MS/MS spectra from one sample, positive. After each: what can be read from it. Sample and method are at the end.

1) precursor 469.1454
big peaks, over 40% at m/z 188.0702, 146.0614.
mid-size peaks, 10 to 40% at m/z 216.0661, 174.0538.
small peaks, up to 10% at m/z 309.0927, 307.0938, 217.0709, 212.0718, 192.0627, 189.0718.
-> Likely formula C20H24N2O11 ([M+H]+, ion C20H25N2O11+). tR 1.3 min.

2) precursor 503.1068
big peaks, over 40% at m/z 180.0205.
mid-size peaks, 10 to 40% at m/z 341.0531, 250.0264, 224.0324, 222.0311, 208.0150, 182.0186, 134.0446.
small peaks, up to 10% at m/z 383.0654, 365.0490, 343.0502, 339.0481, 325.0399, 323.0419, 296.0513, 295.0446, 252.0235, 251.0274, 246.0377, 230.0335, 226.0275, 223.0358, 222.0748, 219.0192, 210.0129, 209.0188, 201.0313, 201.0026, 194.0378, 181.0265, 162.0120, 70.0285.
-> Tentative composition C20H24ClN2O11+. tR 2.9 min.
Peak formulas, by exact mass: 383.0654 C16H16ClN2O7+; 343.0502 C17H12ClN2O4+; 341.0531 C14H14ClN2O6+; 323.0419 C14H11O9+; 250.0264 C12H9ClNO3+; 246.0377 C6H13ClNO7+; 226.0275 C10H9ClNO3+; 224.0324 C7H11ClNO5+; 222.0311 C11H9ClNO2+; 180.0205 C9H7ClNO+; 134.0446 C4H8NO4+

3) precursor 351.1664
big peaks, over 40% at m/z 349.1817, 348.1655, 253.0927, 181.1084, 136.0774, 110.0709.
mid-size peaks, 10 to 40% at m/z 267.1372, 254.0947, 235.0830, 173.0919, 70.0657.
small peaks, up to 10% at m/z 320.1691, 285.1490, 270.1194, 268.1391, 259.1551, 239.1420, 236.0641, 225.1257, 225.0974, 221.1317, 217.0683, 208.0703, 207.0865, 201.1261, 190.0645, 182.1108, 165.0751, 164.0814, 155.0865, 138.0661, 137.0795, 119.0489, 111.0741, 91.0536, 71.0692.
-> Tentative composition C16H23N4O5+. tR 3.4 min.
Peak formulas, by exact mass: 253.0927 C10H13N4O4+ (loss of C6H10O); 235.0830 C10H11N4O3+; 181.1084 C8H13N4O+; 173.0919 C7H13N2O3+; 164.0814 C8H10N3O+; 138.0661 C6H8N3O+; 119.0489 C8H7O+; 110.0709 C5H8N3+; 91.0536 C7H7+; 70.0657 C4H8N+

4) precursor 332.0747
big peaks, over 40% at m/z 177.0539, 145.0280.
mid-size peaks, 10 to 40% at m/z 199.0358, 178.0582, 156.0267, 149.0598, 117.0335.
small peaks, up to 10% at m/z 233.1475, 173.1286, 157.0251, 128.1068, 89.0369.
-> Composition C14H15NNaO7+; not identified further. Another ion of the same compound would help confirm this. tR 3.5 min.
Peak formulas, by exact mass: 156.0267 C4H7NNaO4+; 149.0598 C9H9O2+; 145.0280 C9H5O2+; 117.0335 C8H5O+

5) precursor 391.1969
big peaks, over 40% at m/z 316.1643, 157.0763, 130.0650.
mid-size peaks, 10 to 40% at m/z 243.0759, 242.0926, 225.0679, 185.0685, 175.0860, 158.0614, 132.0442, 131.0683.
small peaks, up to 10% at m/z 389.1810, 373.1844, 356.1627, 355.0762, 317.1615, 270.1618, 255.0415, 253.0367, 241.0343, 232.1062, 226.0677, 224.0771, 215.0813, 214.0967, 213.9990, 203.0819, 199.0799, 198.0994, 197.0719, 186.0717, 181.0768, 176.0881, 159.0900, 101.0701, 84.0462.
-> Tentative composition C19H27N4O5+. tR 3.7 min.
Peak formulas, by exact mass: 356.1627 C19H22N3O4+ (loss of H2O + NH3); 317.1615 C16H21N4O3+ (loss of C3H6O2); 243.0759 C13H11N2O3+; 242.0926 C13H12N3O2+; 215.0813 C12H11N2O2+; 203.0819 C11H11N2O2+; 197.0719 C12H9N2O+; 185.0685 C8H11NO4+•; 181.0768 C12H9N2+; 157.0763 C10H9N2+; 132.0442 C8H6NO+; 130.0650 C9H8N+

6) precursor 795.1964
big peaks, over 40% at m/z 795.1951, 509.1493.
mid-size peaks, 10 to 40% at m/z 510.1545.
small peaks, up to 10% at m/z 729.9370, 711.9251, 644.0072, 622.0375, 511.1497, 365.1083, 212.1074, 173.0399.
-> Likely formula C33H40O21 ([M+Na]+, ion C33H40NaO21+). Class: Flavonoids. tR 3.8 min.
Ranked candidates for C33H40O21 [M+Na]+: 9% O=c1c(OC2OC(COC3OC(CO)C(O)C(O)C3O)C(O)C(O)C2OC2OC(CO)C(O)C(O)C2O)c(-c2ccc(O)cc2)oc2cc(O)cc(O)c12; 6% O=c1c(OC2OC(COC3OC(CO)C(OC4OC(CO)C(O)C(O)C4O)C(O)C3O)C(O)C(O)C2O)c(-c2ccc(O)cc2)oc2cc(O)cc(O)c12; 85% something else
Peak formulas, by exact mass: 795.1951 C33H40NaO21+ (precursor); 511.1497 C16H31O18+; 365.1083 C14H21O11+

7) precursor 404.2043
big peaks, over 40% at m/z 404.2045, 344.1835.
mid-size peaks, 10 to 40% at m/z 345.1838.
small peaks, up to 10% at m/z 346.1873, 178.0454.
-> Tentative composition C20H31NNaO6+. tR 4.6 min.
Peak formulas, by exact mass: 404.2045 C20H31NNaO6+ (precursor); 344.1835 C18H27NNaO4+ (loss of C2H4O2)

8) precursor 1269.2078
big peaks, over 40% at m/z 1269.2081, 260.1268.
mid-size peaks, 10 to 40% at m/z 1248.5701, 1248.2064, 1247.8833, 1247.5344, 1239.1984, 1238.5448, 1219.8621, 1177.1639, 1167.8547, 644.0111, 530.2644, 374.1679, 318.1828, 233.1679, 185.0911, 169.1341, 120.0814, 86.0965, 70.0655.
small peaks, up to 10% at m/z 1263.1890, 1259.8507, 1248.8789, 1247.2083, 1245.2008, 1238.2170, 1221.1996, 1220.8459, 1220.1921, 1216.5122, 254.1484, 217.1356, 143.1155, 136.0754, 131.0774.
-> Losses from the precursor: CH2O to 1239.1984. Fragments with one fitting formula: 169.1341 C9H17N2O+, 120.0814 C8H10N+, 86.0965 C5H12N+, 70.0655 C4H8N+. Possible markers: 120.0814 (phenylalanine immonium), 86.0965 (leucine or isoleucine immonium), 70.0655 (proline immonium). tR 5.5 min.

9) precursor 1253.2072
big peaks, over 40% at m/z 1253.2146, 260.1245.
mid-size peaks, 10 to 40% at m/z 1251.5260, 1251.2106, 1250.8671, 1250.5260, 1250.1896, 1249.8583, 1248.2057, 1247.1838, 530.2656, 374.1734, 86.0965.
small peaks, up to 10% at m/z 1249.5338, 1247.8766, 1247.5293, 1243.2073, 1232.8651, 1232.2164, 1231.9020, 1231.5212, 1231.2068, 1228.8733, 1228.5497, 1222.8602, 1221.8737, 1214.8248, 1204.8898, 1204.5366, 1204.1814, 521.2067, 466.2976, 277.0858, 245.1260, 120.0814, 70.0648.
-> Fragments with one fitting formula: 120.0814 C8H10N+, 86.0965 C5H12N+, 70.0648 C4H8N+. Possible markers: 120.0814 (phenylalanine immonium), 86.0965 (leucine or isoleucine immonium), 70.0648 (proline immonium). tR 5.5 min.

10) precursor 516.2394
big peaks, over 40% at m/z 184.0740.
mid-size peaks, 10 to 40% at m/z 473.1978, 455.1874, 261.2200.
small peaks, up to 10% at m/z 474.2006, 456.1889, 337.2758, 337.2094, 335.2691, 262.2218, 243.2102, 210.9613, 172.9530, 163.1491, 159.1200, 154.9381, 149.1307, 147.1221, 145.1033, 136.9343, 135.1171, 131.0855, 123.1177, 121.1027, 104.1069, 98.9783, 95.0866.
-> Fragments with one fitting formula: 135.1171 C10H15+, 131.0855 C10H11+, 123.1177 C9H15+, 104.1069 C5H14NO+. tR 6.8 min.

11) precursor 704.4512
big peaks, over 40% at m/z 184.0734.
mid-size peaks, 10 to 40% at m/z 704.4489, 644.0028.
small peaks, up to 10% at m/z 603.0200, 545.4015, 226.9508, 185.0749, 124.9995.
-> Likely formula C36H66NO10P ([M+H]+, ion C36H67NO10P+). Class: Glycerophospholipids. tR 7.3 min.
Peak formulas, by exact mass: 704.4489 C36H67NO10P+ (precursor); 184.0734 C5H15NO4P+; 124.9995 C2H6O4P+

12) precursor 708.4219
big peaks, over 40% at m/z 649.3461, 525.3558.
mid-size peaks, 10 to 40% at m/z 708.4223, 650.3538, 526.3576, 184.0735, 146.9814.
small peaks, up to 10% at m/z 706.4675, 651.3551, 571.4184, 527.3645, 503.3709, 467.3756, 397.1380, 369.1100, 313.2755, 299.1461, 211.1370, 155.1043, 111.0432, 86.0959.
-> Tentative composition C36H64NNaO9P+. tR 7.8 min.
Ranked candidates for C36H64NO9P [M+Na]+: 13% CCCCCCCCCCCCCCCC(=O)OCC(COP(=O)([O-])OCC[N+](C)(C)C)OC(=O)CCCCCOc1ccccc1 (in silico); 87% something else
Peak formulas, by exact mass: 708.4223 C36H64NNaO9P+ (precursor); 650.3538 C33H56NaO9P+•; 649.3461 C33H55NaO9P+ (loss of C3H9N); 503.3709 C29H52NaO5+; 467.3756 C28H51O5+; 313.2755 C19H37O3+; 299.1461 C13H24NaO6+; 146.9814 C2H5NaO4P+

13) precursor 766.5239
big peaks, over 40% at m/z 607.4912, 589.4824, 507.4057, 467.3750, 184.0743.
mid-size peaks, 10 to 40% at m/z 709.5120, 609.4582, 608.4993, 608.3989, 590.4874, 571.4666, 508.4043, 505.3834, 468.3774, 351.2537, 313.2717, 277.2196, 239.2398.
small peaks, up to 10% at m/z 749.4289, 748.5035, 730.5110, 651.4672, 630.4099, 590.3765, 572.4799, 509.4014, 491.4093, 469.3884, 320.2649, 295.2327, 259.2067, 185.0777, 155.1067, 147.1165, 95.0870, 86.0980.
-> Tentatively the lipid PE 34:1;O3 (C39H76NO11P, [M+H]+). tR 8.0 min.
Peak formulas, by exact mass: 608.4993 C37H68O6+•; 589.4824 C37H65O5+; 572.4799 C33H67NO4P+; 508.4043 C31H57O3P+•; 507.4057 C31H55O5+; 491.4093 C31H55O4+; 469.3884 C28H53O5+; 467.3750 C28H51O5+; 351.2537 C21H35O4+; 259.2067 C18H27O+; 184.0743 C5H15NO4P+; 155.1067 C9H15O2+; 147.1165 C11H15+

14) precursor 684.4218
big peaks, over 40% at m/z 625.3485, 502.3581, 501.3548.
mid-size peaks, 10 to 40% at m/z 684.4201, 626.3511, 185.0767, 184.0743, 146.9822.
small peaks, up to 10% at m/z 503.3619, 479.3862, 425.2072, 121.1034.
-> Tentatively the lipid PS O-28:2 (C34H64NO9P, [M+Na]+). Another ion of the same compound would help confirm this. tR 8.1 min.
Peak formulas, by exact mass: 684.4201 C34H64NNaO9P+ (precursor); 625.3485 C31H55NaO9P+ (loss of C3H9N); 425.2072 C20H35NaO6P+; 146.9822 C2H5NaO4P+

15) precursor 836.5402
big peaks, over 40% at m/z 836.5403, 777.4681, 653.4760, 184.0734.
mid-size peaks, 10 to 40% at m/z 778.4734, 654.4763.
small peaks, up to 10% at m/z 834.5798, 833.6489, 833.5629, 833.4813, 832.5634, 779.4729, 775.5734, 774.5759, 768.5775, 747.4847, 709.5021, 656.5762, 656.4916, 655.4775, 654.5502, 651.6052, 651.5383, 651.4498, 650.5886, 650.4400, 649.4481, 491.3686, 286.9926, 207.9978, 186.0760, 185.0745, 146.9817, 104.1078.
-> Losses from the precursor: C3H9N to 777.4681. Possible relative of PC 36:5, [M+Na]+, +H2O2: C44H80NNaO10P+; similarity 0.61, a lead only. tR 8.8 min.

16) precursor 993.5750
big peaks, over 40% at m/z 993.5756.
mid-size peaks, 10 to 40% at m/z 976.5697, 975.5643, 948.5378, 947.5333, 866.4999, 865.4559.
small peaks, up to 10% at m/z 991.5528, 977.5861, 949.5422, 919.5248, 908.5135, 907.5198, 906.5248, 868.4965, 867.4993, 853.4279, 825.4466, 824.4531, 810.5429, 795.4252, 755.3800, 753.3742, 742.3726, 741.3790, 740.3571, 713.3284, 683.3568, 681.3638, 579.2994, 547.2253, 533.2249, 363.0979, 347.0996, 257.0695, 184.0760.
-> Losses from the precursor: H2O to 975.5643, C2H6O to 947.5333. tR 8.8 min.

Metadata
Source given for the study: food metagenome
Acquired on: maXis
Extract: ethanol
Method: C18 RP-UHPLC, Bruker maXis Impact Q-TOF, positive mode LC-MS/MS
Material: food and beverage
Dataset: Global Foodomics dataset 3500
Repository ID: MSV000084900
